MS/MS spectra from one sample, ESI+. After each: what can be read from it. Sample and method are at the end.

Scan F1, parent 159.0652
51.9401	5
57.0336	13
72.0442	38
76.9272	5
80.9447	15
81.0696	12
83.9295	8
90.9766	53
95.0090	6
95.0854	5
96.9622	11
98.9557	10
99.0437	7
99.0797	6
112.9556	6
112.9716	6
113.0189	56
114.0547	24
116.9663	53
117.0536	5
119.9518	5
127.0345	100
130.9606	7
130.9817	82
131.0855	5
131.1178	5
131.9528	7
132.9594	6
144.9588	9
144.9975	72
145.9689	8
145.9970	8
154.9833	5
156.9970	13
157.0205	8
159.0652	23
Tentative composition C7H11O4+. May be an in-source fragment. Some main peaks are unassigned, so the spectrum may be mixed. RT 8.8 min.

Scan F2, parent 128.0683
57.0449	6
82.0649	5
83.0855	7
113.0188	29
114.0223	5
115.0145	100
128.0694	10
Composition C4H11NNaO2+; not identified further. Another ion of the same compound would help confirm this. Some main peaks are unassigned, so the spectrum may be mixed. RT 8.8 min.

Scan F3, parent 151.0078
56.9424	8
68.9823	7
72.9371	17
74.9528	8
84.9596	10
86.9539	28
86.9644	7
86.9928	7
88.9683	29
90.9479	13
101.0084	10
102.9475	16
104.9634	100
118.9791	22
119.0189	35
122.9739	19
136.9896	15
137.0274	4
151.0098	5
Reads as inorganic or metal-containing ion. (p = 0.80). RT 8.8 min.

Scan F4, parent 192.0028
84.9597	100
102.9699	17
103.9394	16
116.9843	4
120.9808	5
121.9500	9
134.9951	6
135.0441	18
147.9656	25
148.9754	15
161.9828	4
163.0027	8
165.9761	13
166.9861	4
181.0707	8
Reads as inorganic or metal-containing ion. (p = 0.80). RT 8.8 min.

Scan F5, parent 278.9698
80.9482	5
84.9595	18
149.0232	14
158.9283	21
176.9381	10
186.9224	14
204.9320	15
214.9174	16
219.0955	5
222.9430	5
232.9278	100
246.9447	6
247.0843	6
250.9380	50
Reads as inorganic or metal-containing ion. (p = 0.80). RT 8.8 min.

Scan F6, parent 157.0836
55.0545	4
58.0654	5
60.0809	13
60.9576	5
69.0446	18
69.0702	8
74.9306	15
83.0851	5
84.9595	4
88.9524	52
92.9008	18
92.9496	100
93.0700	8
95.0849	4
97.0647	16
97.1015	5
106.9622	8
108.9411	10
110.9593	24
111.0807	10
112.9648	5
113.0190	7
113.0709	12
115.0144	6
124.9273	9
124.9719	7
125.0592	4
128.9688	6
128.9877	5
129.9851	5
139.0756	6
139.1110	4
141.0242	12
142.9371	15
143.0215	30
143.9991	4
Tentative composition C6H14NaO3+. The call may need more than this one scan. RT 8.8 min.

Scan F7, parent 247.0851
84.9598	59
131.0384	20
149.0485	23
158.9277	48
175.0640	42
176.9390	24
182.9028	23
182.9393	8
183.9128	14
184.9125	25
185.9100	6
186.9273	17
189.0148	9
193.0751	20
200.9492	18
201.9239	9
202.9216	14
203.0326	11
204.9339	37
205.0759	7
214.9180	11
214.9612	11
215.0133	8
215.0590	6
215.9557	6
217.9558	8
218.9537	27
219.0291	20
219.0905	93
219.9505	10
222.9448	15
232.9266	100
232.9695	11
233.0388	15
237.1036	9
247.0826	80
Likely calcium adduct ion: CaC9H19O5+. A better scan would help confirm this. (p = 0.94). RT 8.8 min.

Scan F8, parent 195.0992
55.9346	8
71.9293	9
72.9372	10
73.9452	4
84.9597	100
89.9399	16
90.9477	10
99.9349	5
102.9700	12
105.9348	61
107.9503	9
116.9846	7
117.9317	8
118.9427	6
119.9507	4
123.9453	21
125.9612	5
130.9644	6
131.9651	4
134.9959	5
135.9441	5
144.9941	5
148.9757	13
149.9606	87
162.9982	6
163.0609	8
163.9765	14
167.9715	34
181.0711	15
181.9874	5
Reads as inorganic or metal-containing ion. (p = 0.80). RT 8.8 min.

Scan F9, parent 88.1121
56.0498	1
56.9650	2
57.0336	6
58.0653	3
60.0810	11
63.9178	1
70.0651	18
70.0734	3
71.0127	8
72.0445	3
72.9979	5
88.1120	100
C5H14N+; most likely C5H13N as [M+H]+. No structure assigned. RT 8.8 min.

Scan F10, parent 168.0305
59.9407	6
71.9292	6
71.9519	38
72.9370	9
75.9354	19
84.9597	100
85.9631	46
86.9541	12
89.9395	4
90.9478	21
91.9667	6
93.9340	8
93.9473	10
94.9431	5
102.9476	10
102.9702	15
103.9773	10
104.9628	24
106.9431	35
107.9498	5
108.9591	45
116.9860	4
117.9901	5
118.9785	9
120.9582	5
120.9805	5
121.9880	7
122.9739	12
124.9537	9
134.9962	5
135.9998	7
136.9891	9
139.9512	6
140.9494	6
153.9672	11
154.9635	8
Reads as inorganic or metal-containing ion. (p = 0.80). RT 8.8 min.

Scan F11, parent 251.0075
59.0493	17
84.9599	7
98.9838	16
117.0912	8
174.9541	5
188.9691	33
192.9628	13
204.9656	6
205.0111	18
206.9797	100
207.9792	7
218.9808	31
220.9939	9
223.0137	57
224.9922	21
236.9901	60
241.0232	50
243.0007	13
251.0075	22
Losses from the precursor: CH4O to 218.9808. RT 8.8 min.

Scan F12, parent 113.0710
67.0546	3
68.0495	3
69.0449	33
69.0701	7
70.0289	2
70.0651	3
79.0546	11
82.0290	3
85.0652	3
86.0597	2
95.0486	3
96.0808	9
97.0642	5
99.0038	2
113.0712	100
C5H9N2O+; most likely C5H8N2O as [M+H]+. No structure assigned. (p = 0.86). RT 8.8 min.
Peak assignments: m/z 68.0495 C4H6N+ (loss of CH3NO) | m/z 69.0449 C3H5N2+ (loss of C2H4O) | m/z 70.0289 C3H4NO+ (loss of C2H5N) | m/z 70.0651 C4H8N+ (loss of HNCO) | m/z 82.0290 C4H4NO+ (loss of CH5N) | m/z 86.0597 C4H8NO+ (loss of HCN) | m/z 113.0712 precursor
Structure candidates for C5H8N2O [M+H]+, most likely first: OCCn1ccnc1, p=0.32 | morpholine-4-carbonitrile, N#CN1CCOCC1, p=0.04 | other, p=0.64

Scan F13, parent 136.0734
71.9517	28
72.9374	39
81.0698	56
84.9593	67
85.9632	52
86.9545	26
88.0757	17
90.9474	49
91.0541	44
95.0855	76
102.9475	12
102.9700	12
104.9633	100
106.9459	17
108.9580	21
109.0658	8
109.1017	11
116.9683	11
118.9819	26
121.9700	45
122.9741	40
Reads as inorganic or metal-containing ion. (p = 0.80). RT 8.8 min.

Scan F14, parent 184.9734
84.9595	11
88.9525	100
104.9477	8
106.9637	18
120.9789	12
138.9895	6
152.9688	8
Reads as inorganic or metal-containing ion. (p = 0.80). RT 8.8 min.

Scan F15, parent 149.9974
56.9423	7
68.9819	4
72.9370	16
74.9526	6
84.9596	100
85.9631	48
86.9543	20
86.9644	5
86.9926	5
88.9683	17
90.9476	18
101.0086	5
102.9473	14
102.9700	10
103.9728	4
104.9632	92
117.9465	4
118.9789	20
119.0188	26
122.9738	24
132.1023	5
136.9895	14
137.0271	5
Reads as inorganic or metal-containing ion. (p = 0.80). RT 8.8 min.

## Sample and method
Organism or sample type: Mus musculus
Instrument: Q Exactive HF
Sample metadata: material: pancreatic islets
Data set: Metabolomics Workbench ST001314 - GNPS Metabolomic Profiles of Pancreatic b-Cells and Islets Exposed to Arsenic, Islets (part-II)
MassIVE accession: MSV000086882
